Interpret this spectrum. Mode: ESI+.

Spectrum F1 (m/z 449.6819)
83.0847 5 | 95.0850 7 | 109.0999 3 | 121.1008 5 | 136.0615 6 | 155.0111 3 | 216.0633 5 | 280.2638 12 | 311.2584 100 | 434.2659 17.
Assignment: By mass alone: 121.1008 C9H13+, 95.0850 C7H11+, 83.0847 C6H11+. No formula scored well. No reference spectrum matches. RT = 710 s

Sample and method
Organism: Pleionea
Acquired on: impact II
Study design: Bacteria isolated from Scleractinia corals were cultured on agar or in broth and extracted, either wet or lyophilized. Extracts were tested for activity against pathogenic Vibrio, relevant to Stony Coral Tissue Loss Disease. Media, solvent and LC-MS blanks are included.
Extract: Lyophilized
Medium: broth
Strain: CnH1-48
Data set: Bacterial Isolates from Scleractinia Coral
